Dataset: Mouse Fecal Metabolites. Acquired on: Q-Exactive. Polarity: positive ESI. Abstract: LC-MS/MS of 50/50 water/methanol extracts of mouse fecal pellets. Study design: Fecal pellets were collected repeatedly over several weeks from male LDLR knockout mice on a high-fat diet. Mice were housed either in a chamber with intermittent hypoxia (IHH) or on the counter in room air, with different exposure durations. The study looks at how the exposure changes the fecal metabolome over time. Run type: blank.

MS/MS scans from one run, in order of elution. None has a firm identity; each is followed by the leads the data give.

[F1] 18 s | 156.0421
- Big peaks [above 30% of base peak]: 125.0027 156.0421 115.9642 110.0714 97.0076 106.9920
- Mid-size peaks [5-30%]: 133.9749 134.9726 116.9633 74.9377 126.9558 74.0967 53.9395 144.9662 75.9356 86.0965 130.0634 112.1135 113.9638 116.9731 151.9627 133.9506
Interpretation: Tentative composition C8H7NNaO+. Another ion of the same compound would help confirm this. Much of the strong signal is not assigned to this ion.

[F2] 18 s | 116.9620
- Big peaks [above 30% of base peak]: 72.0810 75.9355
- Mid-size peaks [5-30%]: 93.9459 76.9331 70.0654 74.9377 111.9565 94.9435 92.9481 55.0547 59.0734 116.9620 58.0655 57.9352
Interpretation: Likely inorganic or metal-containing ion. This scan alone may not settle the call.

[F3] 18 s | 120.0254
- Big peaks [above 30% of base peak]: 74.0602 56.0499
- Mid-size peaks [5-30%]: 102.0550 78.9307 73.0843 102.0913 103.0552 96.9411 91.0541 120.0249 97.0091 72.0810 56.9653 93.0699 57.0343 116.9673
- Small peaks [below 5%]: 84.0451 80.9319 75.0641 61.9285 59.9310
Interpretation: Likely inorganic or metal-containing ion. This scan alone may not settle the call.

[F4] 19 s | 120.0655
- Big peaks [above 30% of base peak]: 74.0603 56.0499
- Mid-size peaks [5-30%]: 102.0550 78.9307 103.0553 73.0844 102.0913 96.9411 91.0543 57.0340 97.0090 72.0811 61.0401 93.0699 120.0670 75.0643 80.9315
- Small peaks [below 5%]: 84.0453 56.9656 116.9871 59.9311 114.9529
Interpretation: [M+H]+ of C4H9NO3; best candidate, uncertain: threonine, CC(O)C(N)C(=O)O. This scan alone may not settle the call.
Chance of each structure for C4H9NO3 [M+H]+: threonine, CC(O)C(N)C(=O)O, p=60%; other, p=40%
Fragment ions: 56.0499 = C3H6N+ (CH2O2 + H2O lost); 57.0340 = C3H5O+ (CH5NO2 lost); 74.0603 = C3H8NO+ (CH2O2 lost); 84.0453 = C4H6NO+ (2 H2O lost); 102.0550 = C4H8NO2+ (H2O lost); 120.0670 = C4H10NO3+ (precursor)

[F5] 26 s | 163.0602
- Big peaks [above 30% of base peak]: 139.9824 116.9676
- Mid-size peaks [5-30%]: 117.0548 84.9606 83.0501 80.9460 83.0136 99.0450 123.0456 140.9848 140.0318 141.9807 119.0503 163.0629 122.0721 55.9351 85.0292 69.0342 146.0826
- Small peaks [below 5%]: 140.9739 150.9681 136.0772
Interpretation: Ion formula C6H11O5+; adduct and structure open. Much of the strong signal is not assigned to this ion.

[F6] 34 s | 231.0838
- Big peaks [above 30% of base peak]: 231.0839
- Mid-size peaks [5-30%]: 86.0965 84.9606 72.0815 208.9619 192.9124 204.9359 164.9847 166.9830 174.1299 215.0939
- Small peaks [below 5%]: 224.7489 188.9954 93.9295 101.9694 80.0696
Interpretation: Low-mass fragments fit 72.0815 C4H10N+. No formula scored well. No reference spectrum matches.

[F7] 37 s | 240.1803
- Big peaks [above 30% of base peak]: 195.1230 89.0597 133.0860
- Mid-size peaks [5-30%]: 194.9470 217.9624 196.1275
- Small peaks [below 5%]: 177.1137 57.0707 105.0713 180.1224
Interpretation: Likely formula C10H22O5 ([M+NH4]+, ion C10H26NO5+). Likely class: Organooxygen compounds.
Chance of each structure for C10H22O5 [M+NH4]+: 3,6,9,12-Tetraoxatetradecan-1-ol, CCOCCOCCOCCOCCO, p=48%; other, p=52%
Fragment ions: 89.0597 = C4H9O2+; 177.1137 = C8H17O4+ (C2H9NO lost); 195.1230 = C8H19O5+ (C2H7N lost)

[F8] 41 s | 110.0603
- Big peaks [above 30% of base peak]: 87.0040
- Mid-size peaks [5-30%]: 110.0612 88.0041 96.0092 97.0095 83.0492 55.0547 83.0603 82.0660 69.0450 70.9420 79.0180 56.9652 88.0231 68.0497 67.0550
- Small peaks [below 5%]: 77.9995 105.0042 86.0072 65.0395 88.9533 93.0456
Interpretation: Ion formula C6H8NO+; adduct and structure open. This scan alone may not settle the call. Much of the strong signal is not assigned to this ion.

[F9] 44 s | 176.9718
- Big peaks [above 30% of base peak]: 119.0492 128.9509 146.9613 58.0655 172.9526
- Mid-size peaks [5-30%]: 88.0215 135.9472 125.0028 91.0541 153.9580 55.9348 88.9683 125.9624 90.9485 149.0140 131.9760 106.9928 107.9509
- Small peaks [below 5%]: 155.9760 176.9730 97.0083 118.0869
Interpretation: Likely inorganic or metal-containing ion.

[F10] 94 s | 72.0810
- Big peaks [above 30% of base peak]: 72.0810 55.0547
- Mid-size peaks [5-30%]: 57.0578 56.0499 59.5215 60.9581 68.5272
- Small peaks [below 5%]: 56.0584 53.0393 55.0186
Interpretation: Likely formula C4H9N ([M+H]+, ion C4H10N+).
Chance of each structure for C4H9N [M+H]+: Pyrrolidine, C1CCNC1, p=12%; 2,3-dimethylaziridine, CC1NC1C, p=4%; 2,2-dimethylaziridine, CC1(C)CN1, p=4%; butan-2-imine, CCC(C)=N, p=3%; other, p=77%
Fragment ions: 55.0547 = C4H7+ (NH3 lost); 56.0499 = C3H6N+ (CH4 lost); 72.0810 = C4H10N+ (precursor)

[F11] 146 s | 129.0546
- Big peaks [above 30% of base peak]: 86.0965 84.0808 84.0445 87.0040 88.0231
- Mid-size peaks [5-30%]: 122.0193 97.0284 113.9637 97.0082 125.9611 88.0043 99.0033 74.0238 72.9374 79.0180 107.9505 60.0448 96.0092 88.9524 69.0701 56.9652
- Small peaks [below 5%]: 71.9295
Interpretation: Neutral losses: CH4O to 97.0284. Low-mass fragments fit 74.0238 C2H4NO2+, 69.0701 C5H9+, 60.0448 C2H6NO+. No formula scored well. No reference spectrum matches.

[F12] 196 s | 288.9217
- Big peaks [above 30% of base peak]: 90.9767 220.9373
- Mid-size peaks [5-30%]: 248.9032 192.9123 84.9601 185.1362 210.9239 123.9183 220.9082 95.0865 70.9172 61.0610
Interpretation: Likely inorganic or metal-containing ion.

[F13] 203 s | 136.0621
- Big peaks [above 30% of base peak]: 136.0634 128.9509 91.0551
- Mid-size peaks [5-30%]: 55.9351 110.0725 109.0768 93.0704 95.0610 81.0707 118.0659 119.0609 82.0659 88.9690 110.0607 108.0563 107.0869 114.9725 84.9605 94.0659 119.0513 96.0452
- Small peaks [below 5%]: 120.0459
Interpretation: Low-mass fragments fit 95.0610 C5H7N2+, 94.0659 C6H8N+, 91.0551 C7H7+, 82.0659 C5H8N+. Commonly read as 91.0551 (benzyl or tropylium), though other structures fit. No formula scored well. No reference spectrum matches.

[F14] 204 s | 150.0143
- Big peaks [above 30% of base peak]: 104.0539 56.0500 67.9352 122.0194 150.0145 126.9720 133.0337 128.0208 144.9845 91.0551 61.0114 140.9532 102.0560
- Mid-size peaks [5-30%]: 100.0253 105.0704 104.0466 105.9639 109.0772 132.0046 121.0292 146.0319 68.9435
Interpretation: Neutral losses: H2O to 132.0046, CO to 122.0194. No formula scored well. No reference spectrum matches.

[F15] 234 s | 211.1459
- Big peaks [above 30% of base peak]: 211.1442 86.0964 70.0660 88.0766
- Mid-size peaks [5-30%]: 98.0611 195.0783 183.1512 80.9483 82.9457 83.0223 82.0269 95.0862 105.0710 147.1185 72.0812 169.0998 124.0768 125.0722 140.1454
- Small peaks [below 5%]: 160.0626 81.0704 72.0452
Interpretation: Tentatively Cyclo(proline-leucine), CC(C)CC1NC(=O)C2CCCN2C1=O or a related isomer (C11H18N2O2, [M+H]+).
Chance of each structure for C11H18N2O2 [M+H]+: Cyclo(proline-leucine), CC(C)CC1NC(=O)C2CCCN2C1=O, p=63%; other, p=37%
Fragment ions: 70.0660 = C4H8N+; 72.0452 = C3H6NO+; 72.0812 = C4H10N+; 81.0704 = C6H9+; 86.0964 = C5H12N+; 88.0766 = C4H10NO+; 95.0862 = C7H11+; 98.0611 = C5H8NO+; 105.0710 = C8H9+; 124.0768 = C7H10NO+ (C4H9NO lost); 125.0722 = C6H9N2O+ (C5H10O lost); 183.1512 = C10H19N2O+ (CO lost); 211.1442 = C11H19N2O2+ (precursor)

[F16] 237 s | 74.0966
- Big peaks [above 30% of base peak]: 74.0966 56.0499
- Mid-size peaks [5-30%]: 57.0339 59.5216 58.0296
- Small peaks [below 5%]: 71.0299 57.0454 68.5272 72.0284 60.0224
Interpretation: Tentative composition C4H12N+. This scan alone may not settle the call.

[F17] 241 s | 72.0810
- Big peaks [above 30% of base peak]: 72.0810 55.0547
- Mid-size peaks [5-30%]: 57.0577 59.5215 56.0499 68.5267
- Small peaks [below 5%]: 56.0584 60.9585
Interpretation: Likely formula C4H9N ([M+H]+, ion C4H10N+).
Chance of each structure for C4H9N [M+H]+: Pyrrolidine, C1CCNC1, p=27%; cyclopropyl(methanidyl)azanium, [CH2-][NH2+]C1CC1, p=6%; methanidyl(prop-2-enyl)azanium, C=CC[NH2+][CH2-], p=5%; 1-methanidylazetidin-1-ium, [CH2-][NH+]1CCC1, p=5%; N-methylprop-1-en-2-amine, C=C(C)NC, p=4%; other, p=53%
Fragment ions: 55.0547 = C4H7+ (NH3 lost); 56.0499 = C3H6N+ (CH4 lost); 72.0810 = C4H10N+ (precursor)

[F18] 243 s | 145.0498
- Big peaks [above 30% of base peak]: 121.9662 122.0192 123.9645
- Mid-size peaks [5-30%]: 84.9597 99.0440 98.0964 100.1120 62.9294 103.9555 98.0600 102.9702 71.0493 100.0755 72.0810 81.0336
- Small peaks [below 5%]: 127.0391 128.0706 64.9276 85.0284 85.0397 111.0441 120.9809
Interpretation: Ion formula C6H9O4+; adduct and structure open. Much of the strong signal is not assigned to this ion.

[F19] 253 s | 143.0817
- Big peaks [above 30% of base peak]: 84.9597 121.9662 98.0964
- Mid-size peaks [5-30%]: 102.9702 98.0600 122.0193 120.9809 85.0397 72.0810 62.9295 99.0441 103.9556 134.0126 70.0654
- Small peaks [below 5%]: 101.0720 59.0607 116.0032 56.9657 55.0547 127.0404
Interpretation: Tentative composition C6H11N2O2+. Much of the strong signal is not assigned to this ion.

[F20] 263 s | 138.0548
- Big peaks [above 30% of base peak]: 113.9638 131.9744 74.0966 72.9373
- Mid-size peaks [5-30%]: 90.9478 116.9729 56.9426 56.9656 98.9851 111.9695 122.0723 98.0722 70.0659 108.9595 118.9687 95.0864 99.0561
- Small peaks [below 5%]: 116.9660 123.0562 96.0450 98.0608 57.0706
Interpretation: Tentative composition C7H8NO2+. May be an in-source fragment. Much of the strong signal is not assigned to this ion.

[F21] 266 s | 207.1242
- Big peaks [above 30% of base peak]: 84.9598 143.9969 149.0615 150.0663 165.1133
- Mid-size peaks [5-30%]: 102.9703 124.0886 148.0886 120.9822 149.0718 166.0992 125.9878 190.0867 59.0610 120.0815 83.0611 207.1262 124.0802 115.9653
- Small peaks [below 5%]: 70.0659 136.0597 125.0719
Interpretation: Ion formula C10H15N4O+; adduct and structure open. Much of the strong signal is not assigned to this ion.

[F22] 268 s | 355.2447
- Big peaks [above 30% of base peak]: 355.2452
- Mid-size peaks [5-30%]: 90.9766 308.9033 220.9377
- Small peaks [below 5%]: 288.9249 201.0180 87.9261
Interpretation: Ion formula C18H36NaO5+; adduct and structure open. Another ion of the same compound would help confirm this.
